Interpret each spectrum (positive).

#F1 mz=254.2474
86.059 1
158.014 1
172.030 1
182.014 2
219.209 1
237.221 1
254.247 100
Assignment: Tentative composition C16H32NO+. This ion alone may not settle the call. tR 10.3 min.

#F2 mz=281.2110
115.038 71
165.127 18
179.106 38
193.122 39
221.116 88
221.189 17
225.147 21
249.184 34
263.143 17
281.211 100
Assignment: Composition C17H29O3+; not identified further. Confidence 0.96. tR 9.3 min.
Annotated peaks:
  115.038 C5H7O3+ loss of C12H22
  165.127 C11H17O+ loss of C6H12O2
  179.106 C11H15O2+ loss of C6H14O
  193.122 C12H17O2+ loss of C5H12O
  221.189 C15H25O+ loss of C2H4O2
  225.147 C13H21O3+ loss of C4H8
  249.184 C16H25O2+ loss of CH4O
  281.211 C17H29O3+ precursor

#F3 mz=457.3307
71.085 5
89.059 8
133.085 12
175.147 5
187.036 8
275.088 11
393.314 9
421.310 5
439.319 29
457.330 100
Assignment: Likely formula C29H44O4 ([M+H]+, ion C29H45O4+). Confidence 0.84. tR 9.2 min.
Candidates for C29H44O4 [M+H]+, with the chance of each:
  0.08 CC12CCC(C(=O)O)CC1C1=CC(=O)C3C4(C)CCC(O)C(C)(C)C4CCC3(C)C1(C)CC2
  0.07 CC1C(O)CCC2(C)C1CCC1(C)C2C(=O)C=C2C3CC(C)(C(=O)O)CCC3(C)CCC21C
  0.03 CC1CCCC2(C)CCC3(C)C(=CC(=O)C4C5(C)CCC(O)C(C)(C(=O)O)C5CCC43C)C12
  0.03 CC1(C(=O)O)CCC2(C)CCC3(C)C(=CC(=O)C4C3CCC3C(C)(C)C(O)CCC43C)C2C1
  0.79 other
Annotated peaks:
  71.085 C5H11+
  175.147 C13H19+
  393.314 C28H41O+ loss of CH2O2 + H2O
  439.319 C29H43O3+ loss of H2O
  457.330 C29H45O4+ precursor

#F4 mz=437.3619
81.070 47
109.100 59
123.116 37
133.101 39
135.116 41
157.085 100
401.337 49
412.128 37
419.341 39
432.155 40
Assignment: Tentatively the lipid MG 24:3 (C27H48O4, [M+H]+). Confidence 0.52. tR 11.4 min.
Annotated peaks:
  81.070 C6H9+
  109.100 C8H13+
  123.116 C9H15+
  133.101 C10H13+
  135.116 C10H15+
  157.085 C8H13O3+

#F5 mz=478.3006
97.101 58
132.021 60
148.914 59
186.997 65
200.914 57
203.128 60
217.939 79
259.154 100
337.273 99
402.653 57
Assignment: Composition C23H44NO9+; not identified further. This ion alone may not settle the call. tR 9.0 min.

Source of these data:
Source given for the study: environmental samples
Mass spectrometer: LTQ Orbitrap Elite
Material: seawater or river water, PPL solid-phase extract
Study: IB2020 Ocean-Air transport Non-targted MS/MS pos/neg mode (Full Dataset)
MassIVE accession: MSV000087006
